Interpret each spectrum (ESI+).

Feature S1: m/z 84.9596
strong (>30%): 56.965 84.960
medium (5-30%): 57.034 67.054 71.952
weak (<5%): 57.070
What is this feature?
Mass differences fit CO to 56.965. No formula scored well. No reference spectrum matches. It comes off at 7.0 min.

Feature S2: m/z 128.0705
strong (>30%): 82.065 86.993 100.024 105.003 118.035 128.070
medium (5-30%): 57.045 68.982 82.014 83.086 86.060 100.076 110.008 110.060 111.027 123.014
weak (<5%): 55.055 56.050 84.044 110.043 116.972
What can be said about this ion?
Ion formula probably C6H10NO2+. It comes off at 7.0 min.

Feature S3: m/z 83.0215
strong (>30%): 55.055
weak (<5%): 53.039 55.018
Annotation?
Ion formula probably CH4N2NaO+. It comes off at 7.0 min.

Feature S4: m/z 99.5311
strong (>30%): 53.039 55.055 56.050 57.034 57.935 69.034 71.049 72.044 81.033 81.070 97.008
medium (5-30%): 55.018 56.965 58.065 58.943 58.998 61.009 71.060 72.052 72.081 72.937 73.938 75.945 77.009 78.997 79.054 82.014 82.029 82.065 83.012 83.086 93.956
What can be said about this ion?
No formula scored well. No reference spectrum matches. It comes off at 7.0 min.

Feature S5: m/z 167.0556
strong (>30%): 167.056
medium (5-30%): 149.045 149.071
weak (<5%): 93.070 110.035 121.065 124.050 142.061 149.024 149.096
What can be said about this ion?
Ion formula probably C6H7N4O2+. This scan alone may not settle the call. It comes off at 7.0 min.

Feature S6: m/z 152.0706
strong (>30%): 110.060 [C6H8NO+] 152.070 [precursor]
medium (5-30%): 58.065 59.073 107.960
weak (<5%): 86.032 106.065 [C7H8N+] 118.888 121.858 124.075 134.060 [C8H8NO+]
What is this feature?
Likely Acetaminophen, CC(=O)Nc1ccc(O)cc1 (C8H9NO2, [M+H]+). It comes off at 7.0 min.
Candidates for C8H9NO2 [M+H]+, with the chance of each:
0.71 Acetaminophen, CC(=O)Nc1ccc(O)cc1
0.29 something else

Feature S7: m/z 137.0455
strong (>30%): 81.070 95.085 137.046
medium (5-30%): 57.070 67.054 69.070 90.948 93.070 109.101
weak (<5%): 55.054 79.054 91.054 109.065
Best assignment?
C5H5N4O+; most likely C5H4N4O as [M+H]+. No structure assigned. Much of the strong signal is not assigned to this ion. It comes off at 7.0 min.

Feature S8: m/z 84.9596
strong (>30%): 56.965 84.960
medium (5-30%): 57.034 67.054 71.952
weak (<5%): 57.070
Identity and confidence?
Mass differences fit CO to 56.965. No formula scored well. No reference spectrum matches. It comes off at 7.1 min.

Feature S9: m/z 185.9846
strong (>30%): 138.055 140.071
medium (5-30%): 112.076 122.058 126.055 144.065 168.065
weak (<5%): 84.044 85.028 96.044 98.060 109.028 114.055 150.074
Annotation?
No formula scored well. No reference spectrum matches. It comes off at 7.1 min.

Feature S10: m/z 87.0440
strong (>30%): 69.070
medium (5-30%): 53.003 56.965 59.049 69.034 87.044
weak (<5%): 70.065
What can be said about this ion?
The ion is C4H7O2+. This scan alone may not settle the call. Much of the strong signal is not assigned to this ion. It comes off at 7.1 min.

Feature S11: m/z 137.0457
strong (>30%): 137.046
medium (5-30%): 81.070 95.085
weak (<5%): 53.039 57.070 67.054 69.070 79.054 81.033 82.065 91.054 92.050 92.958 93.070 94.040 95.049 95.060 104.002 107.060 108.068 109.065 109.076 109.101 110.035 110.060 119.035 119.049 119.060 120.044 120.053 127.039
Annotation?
C5H5N4O+; most likely C5H4N4O as [M+H]+. No structure assigned. It comes off at 7.3 min.

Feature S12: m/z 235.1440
strong (>30%): 235.144 [precursor]
medium (5-30%): 101.060 [C5H9O2+] 107.049 [C7H7O+] 129.066 [C5H9N2O2+] 135.092 [C8H11N2+]
weak (<5%): 55.055 [C4H7+] 59.049 [C3H7O+] 83.049 [C5H7O+] 83.060 [C4H7N2+] 86.060 86.904 90.037 92.080 99.055 106.027 111.146 118.086 122.020 130.086 152.032 152.070 [C8H10NO2+] 160.076 [C10H10NO+] 167.967 172.977 179.106 [C11H15O2+] 189.008 189.131 191.078 217.097
What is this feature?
Ion formula probably C13H19N2O2+. This ion alone may not settle the call. It comes off at 7.3 min.

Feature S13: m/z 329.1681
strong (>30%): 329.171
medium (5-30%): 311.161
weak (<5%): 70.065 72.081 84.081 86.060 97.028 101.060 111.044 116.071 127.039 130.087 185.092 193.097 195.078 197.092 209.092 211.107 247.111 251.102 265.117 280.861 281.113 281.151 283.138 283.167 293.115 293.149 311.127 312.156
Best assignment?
Low-mass fragments fit 130.087 C6H12NO2+, 127.039 C6H7O3+, 116.071 C5H10NO2+, 111.044 C6H7O2+, 101.060 C5H9O2+, 97.028 C5H5O2+, 86.060 C4H8NO+, 84.081 C5H10N+, 72.081 C4H10N+, 70.065 C4H8N+. Commonly read as 84.081 (lysine or pipecolate immonium), 70.065 (proline immonium), though other structures fit. No formula scored well. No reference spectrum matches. It comes off at 7.4 min.

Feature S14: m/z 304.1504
strong (>30%): 86.096 [C5H12N+] 143.118 [C7H15N2O+] 171.113 [C8H15N2O2+]
medium (5-30%): 100.076 [C5H10NO+] 101.059 [C5H9O2+] 118.086 [C5H12NO2+] 134.044 [C4H8NO4+] 140.034 [C6H6NO3+] 157.134 [C8H17N2O+] 159.112 [C7H15N2O2+] 165.055 [C9H9O3+] 185.128 [C9H17N2O2+] 209.129 [C11H17N2O2+] 235.144 258.079 258.133 286.077 286.130
weak (<5%): 69.056 72.043 127.071 128.070 [C6H10NO2+] 286.168
Which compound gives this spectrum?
Ion formula probably C12H22N3O6+. It comes off at 7.5 min.
Candidates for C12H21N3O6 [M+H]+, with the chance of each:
0.16 Gly-Leu-Asp, CC(C)CC(NC(=O)CN)C(=O)NC(CC(=O)O)C(=O)O
0.11 Gly-Ile-Asp, CCC(C)C(NC(=O)CN)C(=O)NC(CC(=O)O)C(=O)O
0.10 Leu-Gly-Asp, CC(C)CC(N)C(=O)NCC(=O)NC(CC(=O)O)C(=O)O
0.04 Ile-Gly-Asp, CCC(C)C(N)C(=O)NCC(=O)NC(CC(=O)O)C(=O)O
0.59 something else

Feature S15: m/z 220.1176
strong (>30%): 60.045 [C2H6NO+] 87.100 100.076 [C5H10NO+] 132.102 [C6H14NO2+] 133.105 156.102 [C8H14NO2+] 174.131 174.148 202.106 [C9H16NO4+]
medium (5-30%): 61.048 86.097 [C5H12N+] 101.060 [C5H9O2+] 102.055 [C4H8NO2+] 112.075 [C6H10NO+] 130.085 [C6H12NO2+] 145.032 173.128 174.092 174.112 [C8H16NO3+] 184.097 [C9H14NO3+] 202.017 202.126 202.144 203.073
weak (<5%): 55.054 73.010 94.883 108.899 124.039 [C6H6NO2+] 138.092 [C8H12NO+] 156.137 171.806 174.055 192.102 192.123 [C8H18NO4+]
Best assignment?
C9H18NO5+; most likely C9H17NO5 as [M+H]+. No structure assigned. Likely class: Carboxylic acids and derivatives. It comes off at 7.5 min.

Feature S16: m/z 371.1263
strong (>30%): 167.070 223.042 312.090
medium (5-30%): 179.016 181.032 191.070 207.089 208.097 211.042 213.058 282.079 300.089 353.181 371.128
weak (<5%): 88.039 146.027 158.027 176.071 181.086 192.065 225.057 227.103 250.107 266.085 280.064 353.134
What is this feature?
Formula candidates: C16H23N2O6S+, score 0.17. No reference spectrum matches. It comes off at 7.6 min.

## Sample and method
Species: Homo sapiens
Treatment: vegan diet
Method: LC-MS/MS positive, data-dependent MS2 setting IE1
Material: stool
Extract: lyophilized
Project: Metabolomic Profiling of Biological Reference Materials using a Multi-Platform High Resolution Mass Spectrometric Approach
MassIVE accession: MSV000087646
